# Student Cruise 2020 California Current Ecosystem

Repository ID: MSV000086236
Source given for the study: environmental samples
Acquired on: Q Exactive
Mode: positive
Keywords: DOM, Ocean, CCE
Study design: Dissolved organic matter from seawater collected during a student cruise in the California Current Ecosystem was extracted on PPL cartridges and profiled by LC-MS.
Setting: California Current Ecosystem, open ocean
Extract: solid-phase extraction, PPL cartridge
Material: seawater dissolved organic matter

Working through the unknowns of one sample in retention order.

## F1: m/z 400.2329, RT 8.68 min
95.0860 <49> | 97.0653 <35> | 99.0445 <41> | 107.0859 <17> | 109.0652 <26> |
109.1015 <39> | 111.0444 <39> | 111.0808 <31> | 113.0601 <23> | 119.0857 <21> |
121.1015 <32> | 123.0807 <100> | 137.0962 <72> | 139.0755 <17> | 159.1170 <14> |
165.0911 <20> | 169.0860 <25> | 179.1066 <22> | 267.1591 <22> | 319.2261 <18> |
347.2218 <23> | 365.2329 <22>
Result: Likely formula C20H30O7 ([M+NH4]+, ion C20H34NO7+).
Fragment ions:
95.0860 C7H11+
97.0653 C6H9O+
99.0445 C5H7O2+
107.0859 C8H11+
109.0652 C7H9O+
109.1015 C8H13+
111.0444 C6H7O2+
111.0808 C7H11O+
113.0601 C6H9O2+
119.0857 C9H11+
139.0755 C8H11O2+
159.1170 C12H15+
165.0911 C10H13O2+
169.0860 C9H13O3+
179.1066 C11H15O2+
267.1591 C15H23O4+ (loss of C5H11NO3)

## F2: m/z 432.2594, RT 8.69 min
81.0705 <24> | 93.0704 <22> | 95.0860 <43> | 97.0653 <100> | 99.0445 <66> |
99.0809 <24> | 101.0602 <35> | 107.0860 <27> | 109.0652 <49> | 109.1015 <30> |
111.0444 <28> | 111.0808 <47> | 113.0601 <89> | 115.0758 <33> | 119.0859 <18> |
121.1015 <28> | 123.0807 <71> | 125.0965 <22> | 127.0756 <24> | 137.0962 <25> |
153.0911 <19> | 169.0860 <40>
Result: Likely formula C21H34O8 ([M+NH4]+, ion C21H38NO8+).
Fragment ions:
81.0705 C6H9+
93.0704 C7H9+
95.0860 C7H11+
97.0653 C6H9O+
99.0445 C5H7O2+
99.0809 C6H11O+
101.0602 C5H9O2+
107.0860 C8H11+
109.0652 C7H9O+
109.1015 C8H13+
111.0444 C6H7O2+
111.0808 C7H11O+
113.0601 C6H9O2+
115.0758 C6H11O2+
119.0859 C9H11+
125.0965 C8H13O+
127.0756 C7H11O2+
153.0911 C9H13O2+
169.0860 C9H13O3+

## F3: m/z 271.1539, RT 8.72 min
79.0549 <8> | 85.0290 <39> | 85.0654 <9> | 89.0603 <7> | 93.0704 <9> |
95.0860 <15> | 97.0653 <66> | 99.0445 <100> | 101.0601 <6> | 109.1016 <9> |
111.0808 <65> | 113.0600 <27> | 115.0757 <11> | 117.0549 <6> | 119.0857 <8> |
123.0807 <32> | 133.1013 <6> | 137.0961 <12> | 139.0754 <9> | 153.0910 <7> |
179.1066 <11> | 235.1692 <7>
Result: Likely formula C14H22O5 ([M+H]+, ion C14H23O5+).
Fragment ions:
79.0549 C6H7+ (loss of C8H16O5)
85.0290 C4H5O2+ (loss of C10H18O3)
85.0654 C5H9O+ (loss of C9H14O4)
89.0603 C4H9O2+ (loss of C10H14O3)
93.0704 C7H9+ (loss of C7H14O5)
95.0860 C7H11+ (loss of C7H12O5)
97.0653 C6H9O+ (loss of C8H14O4)
99.0445 C5H7O2+ (loss of C9H16O3)
101.0601 C5H9O2+ (loss of C9H14O3)
109.1016 C8H13+ (loss of C6H10O5)
111.0808 C7H11O+ (loss of C7H12O4)
113.0600 C6H9O2+ (loss of C8H14O3)
115.0757 C6H11O2+ (loss of C8H12O3)
117.0549 C5H9O3+ (loss of C9H14O2)
119.0857 C9H11+ (loss of C5H12O5)
133.1013 C10H13+ (loss of C4H10O5)
139.0754 C8H11O2+ (loss of C6H12O3)
153.0910 C9H13O2+ (loss of C5H10O3)
179.1066 C11H15O2+ (loss of C3H8O3)
